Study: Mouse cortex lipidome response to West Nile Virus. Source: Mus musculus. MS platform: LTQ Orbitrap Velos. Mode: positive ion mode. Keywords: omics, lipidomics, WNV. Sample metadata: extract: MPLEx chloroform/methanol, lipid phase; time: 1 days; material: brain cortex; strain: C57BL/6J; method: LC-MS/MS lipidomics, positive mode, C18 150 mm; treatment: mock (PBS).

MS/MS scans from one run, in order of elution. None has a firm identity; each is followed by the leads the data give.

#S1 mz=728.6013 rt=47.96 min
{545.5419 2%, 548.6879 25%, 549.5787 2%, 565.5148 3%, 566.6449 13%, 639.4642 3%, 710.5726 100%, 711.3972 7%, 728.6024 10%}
Composition C42H82NO8+; not identified further. A better scan would help confirm this.

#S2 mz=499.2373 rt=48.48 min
{293.0734 5%, 311.0840 9% C18H16O3P+, 367.1469 16%, 368.1504 3%, 387.1154 100% C24H20O3P+, 388.1187 21%, 443.1784 91% C28H28O3P+ (loss of C4H8), 444.1817 24%, 499.2408 33% C32H36O3P+ (precursor)}
Tentative composition C32H36O3P+.

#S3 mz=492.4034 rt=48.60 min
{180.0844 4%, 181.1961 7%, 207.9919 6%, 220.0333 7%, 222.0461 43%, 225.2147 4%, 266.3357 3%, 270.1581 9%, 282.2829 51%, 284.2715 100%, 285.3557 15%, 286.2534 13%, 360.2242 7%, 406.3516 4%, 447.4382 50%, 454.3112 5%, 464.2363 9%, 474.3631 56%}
Tentative composition C30H54NO4+.

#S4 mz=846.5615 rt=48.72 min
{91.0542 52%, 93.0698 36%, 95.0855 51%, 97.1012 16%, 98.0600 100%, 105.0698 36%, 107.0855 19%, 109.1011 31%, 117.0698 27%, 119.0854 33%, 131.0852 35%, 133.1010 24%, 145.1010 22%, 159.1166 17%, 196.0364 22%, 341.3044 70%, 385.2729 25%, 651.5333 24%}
Fragments with one fitting formula: 159.1166 C12H15+, 145.1010 C11H13+, 133.1010 C10H13+, 131.0852 C10H11+, 119.0854 C9H11+, 117.0698 C9H9+, 109.1011 C8H13+, 107.0855 C8H11+, 105.0698 C8H9+, 98.0600 C5H8NO+, 97.1012 C7H13+, 95.0855 C7H11+, 93.0698 C7H9+, 91.0542 C7H7+.

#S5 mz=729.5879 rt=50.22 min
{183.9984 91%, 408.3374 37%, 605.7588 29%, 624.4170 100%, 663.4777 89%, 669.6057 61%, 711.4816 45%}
Tentative composition C41H82N2O6P+. A better scan would help confirm this.

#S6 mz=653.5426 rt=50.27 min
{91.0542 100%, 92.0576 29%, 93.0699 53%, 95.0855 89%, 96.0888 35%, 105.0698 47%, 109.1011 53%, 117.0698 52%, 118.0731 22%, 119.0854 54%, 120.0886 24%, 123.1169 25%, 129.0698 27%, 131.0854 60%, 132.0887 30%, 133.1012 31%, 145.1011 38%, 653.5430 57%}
Fragments with one fitting formula: 145.1011 C11H13+, 133.1012 C10H13+, 131.0854 C10H11+, 129.0698 C10H9+, 123.1169 C9H15+, 119.0854 C9H11+, 117.0698 C9H9+, 109.1011 C8H13+, 105.0698 C8H9+, 95.0855 C7H11+, 93.0699 C7H9+, 91.0542 C7H7+. Candidate ion formulas, none certain: C38H73N2O6+, score 0.09.

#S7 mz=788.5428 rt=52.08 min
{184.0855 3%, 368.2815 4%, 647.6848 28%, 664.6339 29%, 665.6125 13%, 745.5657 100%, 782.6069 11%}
Tentative composition C42H79NO10P+. A better scan would help confirm this.

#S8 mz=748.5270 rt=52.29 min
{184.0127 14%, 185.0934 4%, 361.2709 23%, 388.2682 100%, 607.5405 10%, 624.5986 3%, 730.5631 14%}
Candidate ion formulas, none certain: C41H75NNaO9+, score 0.16.

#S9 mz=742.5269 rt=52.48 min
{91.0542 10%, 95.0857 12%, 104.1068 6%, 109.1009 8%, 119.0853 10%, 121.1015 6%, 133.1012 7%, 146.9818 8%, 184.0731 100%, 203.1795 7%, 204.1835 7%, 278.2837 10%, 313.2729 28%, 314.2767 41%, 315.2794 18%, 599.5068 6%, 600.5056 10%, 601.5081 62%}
Precursor loses C2H8NO4P to 601.5081. Fragments with one fitting formula: 133.1012 C10H13+, 121.1015 C9H13+, 119.0853 C9H11+, 109.1009 C8H13+, 104.1068 C5H14NO+, 95.0857 C7H11+, 91.0542 C7H7+.

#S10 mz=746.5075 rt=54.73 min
{95.0856 5% C7H11+, 109.1012 3%, 120.9661 25%, 121.1011 3%, 145.9976 9% C2H6NNaO3P+, 164.0082 56% C2H8NNaO4P+, 170.0576 7%, 184.0732 15%, 279.2681 14% C19H35O+, 386.2427 5% C18H38NNaO4P+, 417.2375 4%, 463.2220 23% C23H37NaO6P+, 577.5192 33% C37H69O4+, 583.5079 12%, 605.4905 56%, 623.5001 6%, 703.4672 100% C39H69NaO7P+ (loss of C2H5N), 746.5084 20% C41H74NNaO7P+ (precursor)}
Tentative composition C41H74NNaO7P+. A better scan would help confirm this.

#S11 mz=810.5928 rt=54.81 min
{184.0053 27%, 626.5441 4%, 627.6118 11%, 628.6579 3%, 629.6801 9%, 630.7429 21%, 647.5044 2%, 648.7621 11%, 750.7223 12%, 751.5665 100% C44H80O7P+ (loss of C2H5NO)}
Tentative composition C46H85NO8P+.

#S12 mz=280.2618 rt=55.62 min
{95.0855 46% C7H11+, 97.1011 21% C7H13+, 109.1011 45% C8H13+, 114.0912 18% C6H12NO+, 121.1011 22% C9H13+, 123.1167 29% C9H15+, 128.1068 17% C7H14NO+, 133.1010 22% C10H13+, 135.1166 21% C10H15+, 137.1323 17% C10H17+, 147.1166 20% C11H15+, 149.1323 19% C11H17+, 161.1322 20%, 163.1480 18% C12H19+, 165.1635 16% C12H21+, 245.2260 91% C18H29+ (loss of H2O + NH3), 263.2367 100% C18H31O+ (loss of NH3), 280.2631 80% C18H34NO+ (precursor)}
Ion C18H34NO+, likely [M+H]+ of C18H33NO; structure open.

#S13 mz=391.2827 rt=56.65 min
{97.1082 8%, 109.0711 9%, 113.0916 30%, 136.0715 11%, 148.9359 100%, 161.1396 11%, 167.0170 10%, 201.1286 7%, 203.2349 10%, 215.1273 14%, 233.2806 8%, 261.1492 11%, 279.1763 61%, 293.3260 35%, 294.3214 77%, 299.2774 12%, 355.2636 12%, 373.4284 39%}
Tentative composition C24H39O4+. Much of the strong signal is not assigned to this ion.

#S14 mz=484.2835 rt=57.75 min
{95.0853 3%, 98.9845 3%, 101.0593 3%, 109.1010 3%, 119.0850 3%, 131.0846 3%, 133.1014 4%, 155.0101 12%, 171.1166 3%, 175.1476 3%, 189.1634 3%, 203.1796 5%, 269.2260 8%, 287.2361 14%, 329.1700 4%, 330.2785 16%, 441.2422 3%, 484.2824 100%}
Fragments with one fitting formula: 171.1166 C13H15+, 133.1014 C10H13+, 119.0850 C9H11+, 109.1010 C8H13+, 95.0853 C7H11+.

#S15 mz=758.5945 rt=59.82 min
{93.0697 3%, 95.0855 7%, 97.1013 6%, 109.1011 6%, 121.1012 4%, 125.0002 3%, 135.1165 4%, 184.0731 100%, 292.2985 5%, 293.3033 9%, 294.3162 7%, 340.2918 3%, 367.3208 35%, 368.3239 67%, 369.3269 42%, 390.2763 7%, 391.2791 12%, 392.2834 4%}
Fragments with one fitting formula: 109.1011 C8H13+, 97.1013 C7H13+, 95.0855 C7H11+.

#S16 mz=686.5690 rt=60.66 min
{293.2188 7%, 311.2103 17% C17H29NO4+•, 341.2566 100%, 385.1940 12%, 651.5405 9%, 668.8094 3%, 669.5463 51% C43H73O5+ (loss of NH3)}
Composition C43H76NO5+; not identified further. Likely class: Glycerolipids. A better scan would help confirm this.

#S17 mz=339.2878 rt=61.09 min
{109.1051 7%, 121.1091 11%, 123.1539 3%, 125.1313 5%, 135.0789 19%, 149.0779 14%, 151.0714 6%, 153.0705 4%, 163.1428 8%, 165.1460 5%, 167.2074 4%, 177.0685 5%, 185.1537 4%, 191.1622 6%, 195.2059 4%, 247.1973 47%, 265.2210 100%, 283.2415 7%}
Tentative composition C21H39O3+. A better scan would help confirm this. Much of the strong signal is not assigned to this ion.

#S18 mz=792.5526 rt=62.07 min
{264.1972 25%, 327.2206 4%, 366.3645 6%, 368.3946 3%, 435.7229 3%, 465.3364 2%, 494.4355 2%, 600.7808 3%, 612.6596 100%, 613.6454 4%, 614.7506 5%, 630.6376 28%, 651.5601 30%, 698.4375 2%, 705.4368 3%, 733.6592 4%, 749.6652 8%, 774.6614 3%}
Composition C45H79NO8P+; not identified further. A better scan would help confirm this. Much of the strong signal is not assigned to this ion.

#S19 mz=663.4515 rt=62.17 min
{551.3409 16%, 607.3876 100% C38H56O4P+ (loss of C4H8)}
[M+H]+ of C42H63O4P, probably Tris(2,4-di-tert-butylphenyl)phosphate, CC(C)(C)c1ccc(OP(=O)(Oc2ccc(C(C)(C)C)cc2C(C)(C)C)Oc2ccc(C(C)(C)C)cc2C(C)(C)C)c(C(C)(C)C)c1. A better scan would help confirm this.
Candidates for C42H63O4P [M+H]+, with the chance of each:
Tris(2,4-di-tert-butylphenyl)phosphate, CC(C)(C)c1ccc(OP(=O)(Oc2ccc(C(C)(C)C)cc2C(C)(C)C)Oc2ccc(C(C)(C)C)cc2C(C)(C)C)c(C(C)(C)C)c1 74%
tris(3,5-ditert-butylphenyl) phosphate, CC(C)(C)c1cc(OP(=O)(Oc2cc(C(C)(C)C)cc(C(C)(C)C)c2)Oc2cc(C(C)(C)C)cc(C(C)(C)C)c2)cc(C(C)(C)C)c1 4%
not listed 22%

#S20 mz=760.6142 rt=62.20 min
{183.9969 47%, 364.2733 5%, 365.2249 7%, 366.2156 4%, 367.3105 16%, 368.3225 24%, 369.3152 18% C26H41O+, 390.3503 3%, 391.2913 6%, 392.2891 67%, 393.2884 100% C23H39NO4+•, 394.2761 57%, 395.2814 3%, 396.3590 4%, 397.4013 2%, 619.7311 3%, 742.5995 35%}
Tentative composition C43H87NO7P+. A better scan would help confirm this.

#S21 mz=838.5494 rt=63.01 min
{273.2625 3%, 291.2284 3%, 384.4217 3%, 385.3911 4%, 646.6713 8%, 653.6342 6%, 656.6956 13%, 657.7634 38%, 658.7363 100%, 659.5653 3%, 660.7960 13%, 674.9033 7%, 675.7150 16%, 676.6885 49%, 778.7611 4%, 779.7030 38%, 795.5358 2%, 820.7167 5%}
Tentative composition C46H79NO10P+. The selected precursor is its M+2 isotope peak.

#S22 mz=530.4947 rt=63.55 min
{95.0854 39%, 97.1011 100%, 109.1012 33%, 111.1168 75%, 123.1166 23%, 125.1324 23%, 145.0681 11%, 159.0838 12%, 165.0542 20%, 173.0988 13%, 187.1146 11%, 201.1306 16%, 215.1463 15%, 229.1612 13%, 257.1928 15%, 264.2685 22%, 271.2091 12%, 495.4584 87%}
Precursor loses H2O + NH3 to 495.4584. Fragments with one fitting formula: 125.1324 C9H17+, 123.1166 C9H15+, 111.1168 C8H15+, 109.1012 C8H13+, 97.1011 C7H13+, 95.0854 C7H11+. Candidate ion formulas, none certain: C32H68NO2S+, score 0.28.

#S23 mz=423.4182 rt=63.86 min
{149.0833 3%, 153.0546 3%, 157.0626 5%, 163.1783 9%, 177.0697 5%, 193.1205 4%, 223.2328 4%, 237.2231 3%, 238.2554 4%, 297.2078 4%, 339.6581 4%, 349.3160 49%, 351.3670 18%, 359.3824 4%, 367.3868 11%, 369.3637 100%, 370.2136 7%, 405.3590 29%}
Tentative composition C28H55O2+. A better scan would help confirm this. Much of the strong signal is not assigned to this ion.

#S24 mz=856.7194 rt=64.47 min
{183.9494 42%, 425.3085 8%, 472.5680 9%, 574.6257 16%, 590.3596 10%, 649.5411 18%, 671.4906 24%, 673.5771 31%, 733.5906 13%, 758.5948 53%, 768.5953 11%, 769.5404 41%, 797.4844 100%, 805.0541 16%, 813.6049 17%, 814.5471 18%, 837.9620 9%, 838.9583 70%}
Tentative composition C50H98NO9+. Another ion of the same compound would help confirm this.

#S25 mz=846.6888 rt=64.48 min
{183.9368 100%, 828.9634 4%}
Tentative composition C48H97NO8P+. A better scan would help confirm this. Much of the strong signal is not assigned to this ion.
